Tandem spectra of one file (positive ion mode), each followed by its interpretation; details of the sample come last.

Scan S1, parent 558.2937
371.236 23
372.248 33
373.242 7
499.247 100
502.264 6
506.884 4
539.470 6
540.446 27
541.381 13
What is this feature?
Likely the lipid LPC 18:2 (C26H50NO7P, [M+K]+). This ion alone may not settle the call. tR 7.0 min.

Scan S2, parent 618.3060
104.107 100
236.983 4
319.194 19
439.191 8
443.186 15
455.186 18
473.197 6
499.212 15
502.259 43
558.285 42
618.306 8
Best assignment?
Mass differences fit C2H4O2 to 558.285. Small ions: 104.107 C5H14NO+. Often a marker: 104.107 (choline); isomers are possible. tR 7.0 min.

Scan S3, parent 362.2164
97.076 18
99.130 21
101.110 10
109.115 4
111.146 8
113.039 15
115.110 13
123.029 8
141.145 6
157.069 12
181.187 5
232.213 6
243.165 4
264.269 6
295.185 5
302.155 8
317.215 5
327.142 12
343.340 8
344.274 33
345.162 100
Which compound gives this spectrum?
Composition C17H32NO7+; not identified further. A better scan would help confirm this. Some main peaks are unassigned, so the spectrum may be mixed. tR 7.1 min.

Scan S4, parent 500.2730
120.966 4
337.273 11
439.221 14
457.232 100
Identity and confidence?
A weak lead: LPE 18:2, C23H44NO7P, [M+Na]+. tR 7.1 min.
Fragment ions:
- m/z 337.273 C21H37O3+
- m/z 439.221 C21H37NaO6P+ (C2H7NO lost)
- m/z 457.232 C21H39NaO7P+ (C2H5N lost)

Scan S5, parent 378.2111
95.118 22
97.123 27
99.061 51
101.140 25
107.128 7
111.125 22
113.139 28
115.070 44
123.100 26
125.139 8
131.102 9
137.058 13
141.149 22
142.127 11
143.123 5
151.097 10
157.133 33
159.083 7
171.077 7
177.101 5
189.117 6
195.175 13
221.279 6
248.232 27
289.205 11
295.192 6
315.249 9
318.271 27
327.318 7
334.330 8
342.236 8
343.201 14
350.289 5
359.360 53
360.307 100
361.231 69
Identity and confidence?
Small ions: 157.133 C8H17N2O+. tR 7.2 min.

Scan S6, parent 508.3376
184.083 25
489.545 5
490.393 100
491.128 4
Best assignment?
Composition C25H51NO7P+; not identified further. A better scan would help confirm this. Some main peaks are unassigned, so the spectrum may be mixed. tR 7.2 min.

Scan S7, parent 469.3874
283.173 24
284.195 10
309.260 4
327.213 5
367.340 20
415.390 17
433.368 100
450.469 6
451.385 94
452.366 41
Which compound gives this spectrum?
Ion formula probably C28H53O5+. A better scan would help confirm this. tR 7.2 min.

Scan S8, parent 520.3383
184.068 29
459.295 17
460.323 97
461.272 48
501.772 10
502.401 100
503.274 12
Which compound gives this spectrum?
Composition C26H51NO7P+; not identified further. A better scan would help confirm this. Some main peaks are unassigned, so the spectrum may be mixed. tR 7.3 min.

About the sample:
MS platform: LTQ Velos ETD
Method: LC-MS/MS lipidomics, positive mode
Run type: pooled QC
Project: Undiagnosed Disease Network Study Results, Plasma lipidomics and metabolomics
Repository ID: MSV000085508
